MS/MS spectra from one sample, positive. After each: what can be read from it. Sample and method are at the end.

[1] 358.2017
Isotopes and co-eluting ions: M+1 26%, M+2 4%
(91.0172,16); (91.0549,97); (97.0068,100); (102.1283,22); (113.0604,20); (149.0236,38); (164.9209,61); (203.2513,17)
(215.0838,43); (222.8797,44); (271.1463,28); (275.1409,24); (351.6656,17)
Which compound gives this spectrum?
Tentative composition C21H28NO4+. A better scan would help confirm this. Some main peaks are unassigned, so the spectrum may be mixed. It comes off at 942 s. Collision energy 27.5.

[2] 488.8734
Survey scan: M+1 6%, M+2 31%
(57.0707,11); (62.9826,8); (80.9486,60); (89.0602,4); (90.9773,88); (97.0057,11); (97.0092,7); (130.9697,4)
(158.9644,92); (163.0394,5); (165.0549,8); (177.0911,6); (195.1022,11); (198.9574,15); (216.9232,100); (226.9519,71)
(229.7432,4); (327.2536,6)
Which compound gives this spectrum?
Likely inorganic or metal-containing ion. Estimated probability 0.80. It comes off at 942 s. Collision energy 27.5.

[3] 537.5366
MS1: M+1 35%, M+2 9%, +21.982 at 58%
(97.0061,2); (281.2957,31) C18H37N2+; (282.2797,100) C18H36NO+; (299.0628,4); (299.3063,29) C18H39N2O+; (300.0626,3)
Best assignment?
Likely N-[2-(hexadecanoylamino)ethyl]hexadecanamide, CCCCCCCCCCCCCCCC(=O)NCCNC(=O)CCCCCCCCCCCCCCC or a close isomer (C34H68N2O2, [M+H]+). Likely class: Fatty Acyls. Estimated probability 0.73. It comes off at 942 s. Collision energy 27.5.
Structure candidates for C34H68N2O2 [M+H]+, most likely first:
- N-[2-(hexadecanoylamino)ethyl]hexadecanamide, CCCCCCCCCCCCCCCC(=O)NCCNC(=O)CCCCCCCCCCCCCCC 0.73
- 2-hexyl-N-[2-(2-hexyldecanoylamino)ethyl]decanamide, CCCCCCCCC(CCCCCC)C(=O)NCCNC(=O)C(CCCCCC)CCCCCCCC 0.04
- something else 0.23

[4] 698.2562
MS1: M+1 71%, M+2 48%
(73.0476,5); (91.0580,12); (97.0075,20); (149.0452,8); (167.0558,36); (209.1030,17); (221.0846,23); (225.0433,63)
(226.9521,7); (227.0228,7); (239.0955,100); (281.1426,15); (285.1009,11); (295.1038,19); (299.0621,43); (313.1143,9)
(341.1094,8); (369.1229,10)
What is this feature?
Likely siloxane background ion. Estimated probability 0.95. It comes off at 942 s. Collision energy 27.5.

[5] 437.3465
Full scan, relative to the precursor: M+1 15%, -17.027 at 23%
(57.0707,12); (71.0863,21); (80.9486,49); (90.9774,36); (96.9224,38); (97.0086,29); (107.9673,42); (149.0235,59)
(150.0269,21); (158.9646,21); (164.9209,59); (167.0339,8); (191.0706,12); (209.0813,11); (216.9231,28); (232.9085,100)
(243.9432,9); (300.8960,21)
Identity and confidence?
Composition C26H46NO4+; not identified further. The selected precursor is its M+1 isotope peak. It comes off at 943 s. Collision energy 27.5.

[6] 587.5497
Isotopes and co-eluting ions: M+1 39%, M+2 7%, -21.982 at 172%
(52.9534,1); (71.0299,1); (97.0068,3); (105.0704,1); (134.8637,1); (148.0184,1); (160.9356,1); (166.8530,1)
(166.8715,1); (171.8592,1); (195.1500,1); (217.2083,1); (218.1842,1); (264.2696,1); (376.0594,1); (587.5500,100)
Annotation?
Composition C36H72N2NaO2+; not identified further. This ion alone may not settle the call. It comes off at 943 s. Collision energy 27.5.

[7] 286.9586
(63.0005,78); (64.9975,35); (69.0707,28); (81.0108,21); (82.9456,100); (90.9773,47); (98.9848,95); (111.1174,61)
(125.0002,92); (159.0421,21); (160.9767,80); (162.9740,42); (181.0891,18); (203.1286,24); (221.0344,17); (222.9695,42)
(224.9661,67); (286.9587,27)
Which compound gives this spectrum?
Composition C6H13Cl3O4P+; not identified further. The selected precursor is its M+2 isotope peak. The spectrum may be mixed. It comes off at 943 s. Collision energy 27.5.

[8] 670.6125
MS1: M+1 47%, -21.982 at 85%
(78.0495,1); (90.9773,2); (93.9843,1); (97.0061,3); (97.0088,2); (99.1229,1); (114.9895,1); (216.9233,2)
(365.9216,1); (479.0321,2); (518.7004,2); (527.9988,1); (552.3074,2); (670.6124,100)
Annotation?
Composition C42H81NNaO3+; not identified further. This ion alone may not settle the call. It comes off at 943 s. Collision energy 27.5.

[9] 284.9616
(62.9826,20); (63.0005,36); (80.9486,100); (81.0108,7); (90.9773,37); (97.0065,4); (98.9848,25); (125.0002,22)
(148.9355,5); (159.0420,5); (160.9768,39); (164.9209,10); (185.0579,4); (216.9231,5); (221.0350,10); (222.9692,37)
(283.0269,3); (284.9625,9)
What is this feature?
[M+H]+ of C6H12Cl3O4P: Tris(2-chloroethyl) phosphate, O=P(OCCCl)(OCCCl)OCCCl. The spectrum may be mixed. It comes off at 943 s. Collision energy 27.5.

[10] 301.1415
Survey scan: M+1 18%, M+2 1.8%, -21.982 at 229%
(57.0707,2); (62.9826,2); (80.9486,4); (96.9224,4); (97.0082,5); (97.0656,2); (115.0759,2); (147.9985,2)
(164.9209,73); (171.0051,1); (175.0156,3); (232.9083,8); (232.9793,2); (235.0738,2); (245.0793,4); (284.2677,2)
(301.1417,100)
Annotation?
Composition C16H22NaO4+; not identified further. This ion alone may not settle the call. It comes off at 944 s. Collision energy 27.5.

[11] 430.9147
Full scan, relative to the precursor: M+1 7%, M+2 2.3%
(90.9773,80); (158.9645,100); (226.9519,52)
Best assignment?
Reads as salt cluster ion (C6H6O12Na7+). Estimated probability 0.84. It comes off at 944 s. Collision energy 27.5.

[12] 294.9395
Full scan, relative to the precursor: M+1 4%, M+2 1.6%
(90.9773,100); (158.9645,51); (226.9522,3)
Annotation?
Likely inorganic or metal-containing ion. Estimated probability 0.80. It comes off at 945 s. Collision energy 27.5.

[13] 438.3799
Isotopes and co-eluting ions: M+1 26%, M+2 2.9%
(80.9486,18); (87.0813,6) C5H11O+; (89.0604,88); (90.9773,12); (97.0055,11); (97.0091,10); (98.9195,6); (107.0709,7) C4H11O3+
(107.9674,9); (128.9541,7); (133.0863,100); (149.1177,13) C7H17O3+; (151.0970,11) C6H15O4+; (158.9646,7); (177.1125,18); (195.1234,6) C8H19O5+
(216.9230,6); (239.1495,68) C10H23O6+
Identity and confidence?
Ion C23H52NO6+, likely [M+NH4]+ of C23H48O6; structure open. Likely class: Organooxygen compounds. Estimated probability 0.90. It comes off at 945 s. Collision energy 27.5.
Structure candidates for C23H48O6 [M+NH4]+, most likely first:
- 2-[2-[2-[2-(2-tridecoxyethoxy)ethoxy]ethoxy]ethoxy]ethanol, CCCCCCCCCCCCCOCCOCCOCCOCCOCCO 0.30
- CCCCCCCCCCCC(C)OCCOCCOCCOCCOCCO (in silico) 0.07
- something else 0.63

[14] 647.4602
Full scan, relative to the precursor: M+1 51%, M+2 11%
(57.0708,6) C4H9+; (71.9380,2); (71.9401,4); (97.0076,7); (102.1284,2); (147.1174,4) C11H15+; (189.1643,2) C14H21+; (289.8685,1)
(291.1159,2) C16H20O3P+; (295.1832,3); (347.1766,7); (385.2313,2); (406.4317,1); (441.2928,15); (501.3521,2); (567.0977,1)
(591.3982,6) C38H56O3P+ (loss of C4H8); (647.4605,100) C42H64O3P+ (precursor)
What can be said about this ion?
[M+H]+ of C42H63O3P; best candidate, uncertain: Irgafos 168, CC(C)(C)c1ccc(OP(Oc2ccc(C(C)(C)C)cc2C(C)(C)C)Oc2ccc(C(C)(C)C)cc2C(C)(C)C)c(C(C)(C)C)c1. Likely class: Benzene and substituted derivatives. Estimated probability 0.59. It comes off at 945 s. Collision energy 27.5.
Structure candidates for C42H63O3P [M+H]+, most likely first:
- Irgafos 168, CC(C)(C)c1ccc(OP(Oc2ccc(C(C)(C)C)cc2C(C)(C)C)Oc2ccc(C(C)(C)C)cc2C(C)(C)C)c(C(C)(C)C)c1 0.59
- tris(3,5-ditert-butylphenyl) phosphite, CC(C)(C)c1cc(OP(Oc2cc(C(C)(C)C)cc(C(C)(C)C)c2)Oc2cc(C(C)(C)C)cc(C(C)(C)C)c2)cc(C(C)(C)C)c1 0.07
- something else 0.34

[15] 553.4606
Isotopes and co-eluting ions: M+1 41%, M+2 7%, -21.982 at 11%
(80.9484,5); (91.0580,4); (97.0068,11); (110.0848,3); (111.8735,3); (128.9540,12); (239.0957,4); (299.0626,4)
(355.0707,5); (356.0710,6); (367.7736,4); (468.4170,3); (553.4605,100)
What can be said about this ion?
Composition C35H62NaO3+; not identified further. This ion alone may not settle the call. It comes off at 945 s. Collision energy 27.5.

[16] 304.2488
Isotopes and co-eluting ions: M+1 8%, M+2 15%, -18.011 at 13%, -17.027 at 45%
(69.0707,26) C5H9+; (71.0500,5) C4H7O+; (82.9457,4); (91.0549,2); (97.0080,4); (99.0448,2); (111.1174,100) C8H15+; (113.0603,5) C6H9O2+
(169.0862,4); (199.1695,9) C12H23O2+; (203.1280,5) C10H19O4+; (286.9590,2)
Annotation?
[M+NH4]+ of C16H30O4, probably 2,2,4-Trimethyl-1,3-pentadienol diisobutyrate, CC(C)C(=O)OCC(C)(C)C(OC(=O)C(C)C)C(C)C. Likely class: Carboxylic acids and derivatives. Estimated probability 0.87. It comes off at 945 s. Collision energy 27.5.
Structure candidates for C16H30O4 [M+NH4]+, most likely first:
- 2,2,4-Trimethyl-1,3-pentadienol diisobutyrate, CC(C)C(=O)OCC(C)(C)C(OC(=O)C(C)C)C(C)C 0.87
- (3-butanoyloxy-2,2,4-trimethylpentyl) butanoate, CCCC(=O)OCC(C)(C)C(OC(=O)CCC)C(C)C 0.04
- something else 0.09

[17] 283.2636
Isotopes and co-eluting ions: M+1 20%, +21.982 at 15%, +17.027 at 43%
(57.0708,23) C4H9+; (69.0708,28) C5H9+; (71.0499,13) C4H7O+; (81.0707,28) C6H9+; (83.0862,32) C6H11+; (89.0604,34); (95.0862,55) C7H11+; (97.0064,12)
(97.1019,23) C7H13+; (109.1017,41) C8H13+; (121.1018,16) C9H13+; (123.1172,15) C9H15+; (133.0864,16); (135.1171,21) C10H15+; (147.9984,20); (149.1330,14) C11H17+
(164.9210,15); (283.2638,100) C18H35O2+ (precursor)
What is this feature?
Ion C18H35O2+, likely [M+H]+ of C18H34O2; structure open. Estimated probability 0.79. It comes off at 946 s. Collision energy 27.5.

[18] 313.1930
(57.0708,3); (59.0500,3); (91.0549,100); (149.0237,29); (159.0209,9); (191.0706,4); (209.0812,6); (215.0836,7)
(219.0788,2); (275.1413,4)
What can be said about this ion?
Formula candidates: C17H30O3P+ 0.27. Fragments with one fitting formula: 91.0549 C7H7+. Possible markers: 91.0549 (benzyl or tropylium). The spectrum may be mixed. It comes off at 946 s. Collision energy 27.5.

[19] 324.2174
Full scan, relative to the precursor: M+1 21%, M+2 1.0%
(57.0707,27) C4H9+; (59.0500,17) C3H7O+; (62.9826,12); (73.0656,15) C4H9O+; (87.0449,14) C4H7O2+; (89.0603,52); (97.0061,33); (101.0602,17) C5H9O2+
(101.0968,14) C6H13O+; (115.0757,17) C6H11O2+; (117.0915,12) C6H13O2+; (129.8897,11); (136.8816,10); (145.1224,31) C8H17O2+; (149.0237,100) C8H5O3+; (163.2146,11)
(191.0706,18); (209.0814,37) C11H13O4+
What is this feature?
Ion C18H30NO4+, likely [M+NH4]+ of C18H26O4; structure open. Likely class: Benzene and substituted derivatives. Estimated probability 0.71. It comes off at 947 s. Collision energy 27.5.
Structure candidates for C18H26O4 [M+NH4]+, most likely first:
- 2-O-heptyl 1-O-propyl benzene-1,2-dicarboxylate, CCCCCCCOC(=O)c1ccccc1C(=O)OCCC 0.16
- CCCOC(=O)c1ccccc1C(=O)OC(C(C)C)C(C)C 0.06
- 4-O-heptyl 1-O-propyl benzene-1,4-dicarboxylate, CCCCCCCOC(=O)c1ccc(C(=O)OCCC)cc1 0.05
- 3-O-heptyl 1-O-propyl benzene-1,3-dicarboxylate, CCCCCCCOC(=O)c1cccc(C(=O)OCCC)c1 0.03
- something else 0.70

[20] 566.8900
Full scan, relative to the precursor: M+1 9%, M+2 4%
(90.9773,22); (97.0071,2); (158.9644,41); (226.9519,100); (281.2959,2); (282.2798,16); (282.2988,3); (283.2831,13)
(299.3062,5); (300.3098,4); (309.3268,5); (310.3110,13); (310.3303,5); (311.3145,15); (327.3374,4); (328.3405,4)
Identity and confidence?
Reads as salt cluster ion (C8O8F12Na5+). Estimated probability 0.82. It comes off at 947 s. Collision energy 27.5.

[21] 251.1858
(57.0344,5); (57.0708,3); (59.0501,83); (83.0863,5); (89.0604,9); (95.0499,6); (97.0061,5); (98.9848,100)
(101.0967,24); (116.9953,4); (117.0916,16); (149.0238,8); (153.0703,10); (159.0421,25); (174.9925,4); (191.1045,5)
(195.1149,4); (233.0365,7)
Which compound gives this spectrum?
Ion C12H27O5+, likely [M+H]+ of C12H26O5; structure open. The spectrum may be mixed. It comes off at 947 s. Collision energy 27.5.

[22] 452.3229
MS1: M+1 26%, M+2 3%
(57.0708,11) C4H9+; (89.0604,100) C4H9O2+; (97.0068,11); (107.0708,20) C4H11O3+; (111.0446,12) C6H7O2+; (133.0863,71) C6H13O3+; (145.1227,69) C8H17O2+; (149.1178,18) C7H17O3+
(151.0969,15) C6H15O4+; (155.0706,59) C8H11O3+; (157.0863,14) C8H13O3+; (163.1333,84) C8H19O3+; (173.0814,16) C8H13O4+; (177.1124,12) C8H17O4+; (217.1076,40) C10H17O5+; (239.1494,43) C10H23O6+
(255.1593,20); (317.1966,36)
What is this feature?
[M+NH4]+ of C22H42O8, probably Bis[2-(2-butoxyethoxy)ethyl] hexandioate, CCCCOCCOCCOC(=O)CCCCC(=O)OCCOCCOCCCC. Estimated probability 0.71. It comes off at 947 s. Collision energy 27.5.
Structure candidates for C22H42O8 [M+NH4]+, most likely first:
- Bis[2-(2-butoxyethoxy)ethyl] hexandioate, CCCCOCCOCCOC(=O)CCCCC(=O)OCCOCCOCCCC 0.71
- something else 0.29

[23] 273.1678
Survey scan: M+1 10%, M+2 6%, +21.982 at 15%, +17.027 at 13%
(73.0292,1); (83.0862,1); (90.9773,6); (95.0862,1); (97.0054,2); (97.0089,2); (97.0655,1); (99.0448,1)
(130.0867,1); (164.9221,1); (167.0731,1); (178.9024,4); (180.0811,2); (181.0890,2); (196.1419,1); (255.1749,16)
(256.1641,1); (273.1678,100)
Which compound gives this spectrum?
Composition C12H26NaO5+; not identified further. This ion alone may not settle the call. It comes off at 948 s. Collision energy 27.5.

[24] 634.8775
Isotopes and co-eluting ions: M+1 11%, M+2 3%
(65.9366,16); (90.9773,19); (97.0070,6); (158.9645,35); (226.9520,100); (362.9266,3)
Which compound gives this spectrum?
Likely inorganic or metal-containing ion. Estimated probability 0.80. It comes off at 948 s. Collision energy 27.5.

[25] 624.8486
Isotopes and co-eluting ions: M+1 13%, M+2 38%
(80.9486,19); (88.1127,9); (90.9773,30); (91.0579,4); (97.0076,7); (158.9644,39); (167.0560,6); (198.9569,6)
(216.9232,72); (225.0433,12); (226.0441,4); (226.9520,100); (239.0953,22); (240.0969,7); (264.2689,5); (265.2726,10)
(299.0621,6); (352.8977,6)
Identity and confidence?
Likely inorganic or metal-containing ion. Estimated probability 0.80. It comes off at 948 s. Collision energy 27.5.

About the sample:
Source: Homo sapiens
Acquired on: Thermo Q Exactive Orbitrap
Preparation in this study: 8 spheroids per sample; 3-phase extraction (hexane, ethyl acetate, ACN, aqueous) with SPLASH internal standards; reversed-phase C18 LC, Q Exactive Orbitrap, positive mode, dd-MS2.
Sample metadata: extract: hexane phase; method: hexane phase; reversed phase C18; positive mode; material: Adipocyte spheroids; strain: TERT-hWA; treatment: adipogenic differentiation cocktail; time: day 0
Project: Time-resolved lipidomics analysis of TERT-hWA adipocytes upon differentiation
